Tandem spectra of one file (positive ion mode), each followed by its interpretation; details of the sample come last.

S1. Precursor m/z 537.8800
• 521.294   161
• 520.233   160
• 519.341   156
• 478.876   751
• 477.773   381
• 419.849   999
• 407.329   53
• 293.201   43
Likely inorganic or metal-containing ion. A better scan would help confirm this. (p = 0.78). It comes off at 12.9 min.

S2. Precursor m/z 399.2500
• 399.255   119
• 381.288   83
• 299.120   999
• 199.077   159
Composition C18H40O7P+; not identified further. A better scan would help confirm this. Some main peaks are unassigned, so the spectrum may be mixed. It comes off at 13.0 min.

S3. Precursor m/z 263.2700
• 245.154   69
• 132.138   999 <C7H18NO+>
• 104.992   108
Best ion formula, uncertain: C14H35N2O2+. (p = 0.74). It comes off at 13.0 min.

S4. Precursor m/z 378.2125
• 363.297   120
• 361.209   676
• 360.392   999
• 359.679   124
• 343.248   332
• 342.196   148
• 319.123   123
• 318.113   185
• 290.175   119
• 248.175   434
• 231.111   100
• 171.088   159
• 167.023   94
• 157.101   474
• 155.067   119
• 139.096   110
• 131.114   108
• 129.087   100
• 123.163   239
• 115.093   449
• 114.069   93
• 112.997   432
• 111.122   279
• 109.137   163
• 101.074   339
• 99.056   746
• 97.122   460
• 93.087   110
Best ion formula, uncertain: C17H32NO8+. A better scan would help confirm this. It comes off at 13.1 min.

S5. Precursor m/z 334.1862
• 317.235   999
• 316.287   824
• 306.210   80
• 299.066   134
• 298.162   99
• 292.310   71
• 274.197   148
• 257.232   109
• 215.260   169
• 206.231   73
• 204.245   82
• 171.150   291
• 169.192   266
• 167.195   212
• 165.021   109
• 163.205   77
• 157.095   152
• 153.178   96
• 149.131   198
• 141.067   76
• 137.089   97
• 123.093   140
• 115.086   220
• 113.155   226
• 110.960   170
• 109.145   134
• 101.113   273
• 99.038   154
Best ion formula, uncertain: C15H28NO7+. A better scan would help confirm this. It comes off at 13.1 min.

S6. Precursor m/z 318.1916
• 318.188   52 <precursor>
• 276.819   43
• 169.086   51 <C9H13O3+>
• 157.086   398 <C8H13O3+>
• 142.099   41
• 141.091   47 <C8H13O2+>
• 123.081   61 <C8H11O+>
• 115.075   339 <C6H11O2+>
• 113.060   150 <C6H9O2+>
• 111.080   76 <C7H11O+>
• 111.044   50 <C6H7O2+>
• 109.102   45 <C8H13+>
• 109.065   48 <C7H9O+>
• 101.060   141 <C5H9O2+>
• 99.044   999 <C5H7O2+>
• 97.065   451 <C6H9O+>
• 95.085   63 <C7H11+>
Likely formula C15H24O6 ([M+NH4]+, ion C15H28NO6+). (p = 0.87). It comes off at 13.1 min.
Structure candidates for C15H24O6 [M+NH4]+, most likely first: CC=COC1C(C2COC(C)(C)O2)OC2OC(C)(C)OC21 11% | none of these 89%

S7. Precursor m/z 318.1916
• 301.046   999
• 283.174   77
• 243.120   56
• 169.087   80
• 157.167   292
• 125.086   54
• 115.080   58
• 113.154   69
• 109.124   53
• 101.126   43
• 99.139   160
Composition C15H28NO6+; not identified further. A better scan would help confirm this. Some main peaks are unassigned, so the spectrum may be mixed. It comes off at 13.1 min.

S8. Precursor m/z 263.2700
• 245.153   60
• 132.138   999 <C7H18NO+>
• 104.992   101
Best ion formula, uncertain: C14H35N2O2+. (p = 0.74). It comes off at 13.1 min.

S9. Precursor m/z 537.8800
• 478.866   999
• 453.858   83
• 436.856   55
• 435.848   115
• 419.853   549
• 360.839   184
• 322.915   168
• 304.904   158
Likely inorganic or metal-containing ion. (p = 0.80). It comes off at 13.2 min.

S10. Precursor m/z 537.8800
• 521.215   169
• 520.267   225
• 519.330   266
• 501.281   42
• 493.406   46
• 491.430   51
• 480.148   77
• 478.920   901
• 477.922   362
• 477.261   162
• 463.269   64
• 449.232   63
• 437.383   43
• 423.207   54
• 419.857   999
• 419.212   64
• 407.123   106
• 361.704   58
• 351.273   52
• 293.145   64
Likely inorganic or metal-containing ion. A better scan would help confirm this. (p = 0.78). It comes off at 13.2 min.

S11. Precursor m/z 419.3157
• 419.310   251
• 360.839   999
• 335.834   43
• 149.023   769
Likely formula C26H42O4 ([M+H]+, ion C26H43O4+). It comes off at 13.3 min.

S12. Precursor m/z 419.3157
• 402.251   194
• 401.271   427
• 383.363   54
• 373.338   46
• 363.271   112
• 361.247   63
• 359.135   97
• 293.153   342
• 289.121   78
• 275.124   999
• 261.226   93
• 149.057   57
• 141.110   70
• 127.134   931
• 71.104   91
Best ion formula, uncertain: C26H43O4+. A better scan would help confirm this. Some main peaks are unassigned, so the spectrum may be mixed. It comes off at 13.3 min.

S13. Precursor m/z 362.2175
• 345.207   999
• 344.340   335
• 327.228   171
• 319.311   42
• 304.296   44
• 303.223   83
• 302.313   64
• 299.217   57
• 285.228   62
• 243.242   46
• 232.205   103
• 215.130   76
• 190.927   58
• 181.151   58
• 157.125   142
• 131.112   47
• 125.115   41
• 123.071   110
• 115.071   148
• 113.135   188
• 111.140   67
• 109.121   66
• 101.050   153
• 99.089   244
Best ion formula, uncertain: C17H32NO7+. A better scan would help confirm this. It comes off at 13.3 min.

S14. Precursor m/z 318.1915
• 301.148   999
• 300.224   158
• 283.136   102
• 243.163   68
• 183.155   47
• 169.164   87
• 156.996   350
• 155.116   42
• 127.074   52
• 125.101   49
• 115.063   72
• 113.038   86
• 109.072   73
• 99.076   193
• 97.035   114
Composition C15H28NO6+; not identified further. A better scan would help confirm this. Some main peaks are unassigned, so the spectrum may be mixed. It comes off at 13.4 min.

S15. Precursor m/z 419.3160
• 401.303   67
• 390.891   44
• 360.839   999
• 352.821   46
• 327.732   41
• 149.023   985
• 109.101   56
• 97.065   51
Likely formula C26H42O4 ([M+H]+, ion C26H43O4+). It comes off at 13.4 min.

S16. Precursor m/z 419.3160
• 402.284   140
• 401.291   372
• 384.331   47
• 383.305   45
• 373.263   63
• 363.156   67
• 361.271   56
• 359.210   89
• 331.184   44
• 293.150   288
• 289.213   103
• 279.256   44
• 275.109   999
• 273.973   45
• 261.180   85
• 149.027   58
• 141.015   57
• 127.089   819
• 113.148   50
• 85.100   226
Composition C26H43O4+; not identified further. A better scan would help confirm this. Some main peaks are unassigned, so the spectrum may be mixed. It comes off at 13.4 min.

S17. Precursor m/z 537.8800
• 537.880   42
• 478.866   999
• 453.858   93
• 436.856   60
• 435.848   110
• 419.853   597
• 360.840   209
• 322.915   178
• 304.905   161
Likely inorganic or metal-containing ion. (p = 0.80). It comes off at 13.4 min.

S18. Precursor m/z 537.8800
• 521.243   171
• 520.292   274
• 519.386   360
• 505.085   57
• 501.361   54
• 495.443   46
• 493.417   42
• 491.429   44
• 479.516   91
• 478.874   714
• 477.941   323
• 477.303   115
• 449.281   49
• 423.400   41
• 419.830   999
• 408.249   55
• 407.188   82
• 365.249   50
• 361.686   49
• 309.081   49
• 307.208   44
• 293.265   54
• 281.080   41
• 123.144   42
Likely inorganic or metal-containing ion. A better scan would help confirm this. (p = 0.76). It comes off at 13.4 min.

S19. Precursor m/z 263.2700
• 245.153   57
• 132.138   999 <C7H18NO+>
• 104.992   92
Best ion formula, uncertain: C14H35N2O2+. (p = 0.74). It comes off at 13.4 min.

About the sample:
Instrument: LTQ Velos ETD
Sample: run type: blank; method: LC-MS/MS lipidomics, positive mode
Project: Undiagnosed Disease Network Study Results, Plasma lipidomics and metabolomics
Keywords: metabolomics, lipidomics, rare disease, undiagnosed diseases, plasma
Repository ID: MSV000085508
